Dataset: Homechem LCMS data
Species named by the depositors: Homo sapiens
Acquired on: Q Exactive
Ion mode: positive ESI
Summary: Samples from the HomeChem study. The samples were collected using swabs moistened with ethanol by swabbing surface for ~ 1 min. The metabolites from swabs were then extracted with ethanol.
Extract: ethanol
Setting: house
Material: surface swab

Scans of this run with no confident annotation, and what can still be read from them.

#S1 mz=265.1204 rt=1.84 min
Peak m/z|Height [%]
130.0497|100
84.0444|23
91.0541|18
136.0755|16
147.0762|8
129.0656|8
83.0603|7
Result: Ranked ion formulas (unconfirmed): C10H21N2O4S+ (77% of fragment height). Low-mass fragments fit 147.0762 C5H11N2O3+, 130.0497 C5H8NO3+, 129.0656 C5H9N2O2+, 91.0541 C7H7+, 84.0444 C4H6NO+, 83.0603 C4H7N2+. Possible markers: 91.0541 (benzyl or tropylium), 84.0444 (glutamate or glutamine fragment).

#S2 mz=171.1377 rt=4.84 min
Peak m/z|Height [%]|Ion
171.1376|100|precursor
97.1010|16|C7H13+ (C3H6O2 lost)
83.0855|12|C6H11+ (C4H8O2 lost)
125.0960|9|
109.1012|5|C8H13+ (C2H6O2 lost)
107.0852|5|C8H11+ (C2H8O2 lost)
127.1114|4|C8H15O+ (C2H4O lost)
156.0934|3|
143.0853|3|
89.0709|3|
Result: Tentatively the lipid FA 8:1 ethyl ester (C10H18O2, [M+H]+). Confidence 0.65.

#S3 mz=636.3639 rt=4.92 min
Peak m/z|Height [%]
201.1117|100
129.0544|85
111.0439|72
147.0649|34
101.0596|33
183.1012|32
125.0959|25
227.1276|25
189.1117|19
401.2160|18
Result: Ranked ion formulas (unconfirmed): C34H55NO8P+ (100% of fragment height). Low-mass fragments fit 147.0649 C6H11O4+, 129.0544 C6H9O3+, 111.0439 C6H7O2+, 101.0596 C5H9O2+.

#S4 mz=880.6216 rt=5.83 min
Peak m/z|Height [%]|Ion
89.0597|100|C4H9O2+
133.0858|38|C6H13O3+
85.1011|16|C6H13+
87.0439|11|C4H7O2+
177.1120|10|C8H17O4+
117.0910|7|C6H13O2+
273.2419|6|C16H33O3+
581.3712|5|
344.8746|5|
174.9169|5|
Result: Likely formula C42H86O17 ([M+NH4]+, ion C42H90NO17+). This scan alone may not settle the call. Confidence 0.73.
Chance of each structure for C42H86O17 [M+NH4]+: CCCCCCCCCCOCCOCCOCCOCCOCCOCCOCCOCCOCCOCCOCCOCCOCCOCCOCCOCCO: 0.34; other: 0.66

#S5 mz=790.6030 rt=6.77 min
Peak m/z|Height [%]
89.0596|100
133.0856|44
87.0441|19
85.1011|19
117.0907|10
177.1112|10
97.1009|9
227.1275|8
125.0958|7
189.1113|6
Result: Low-mass fragments fit 133.0856 C6H13O3+, 117.0907 C6H13O2+, 97.1009 C7H13+, 89.0596 C4H9O2+, 87.0441 C4H7O2+, 85.1011 C6H13+. Possible markers: 133.0856 (polyethylene glycol unit), 89.0596 (polyethylene glycol unit).

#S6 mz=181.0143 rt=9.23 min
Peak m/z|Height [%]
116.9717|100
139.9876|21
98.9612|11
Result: Reads as inorganic or metal-containing ion. Confidence 0.80.
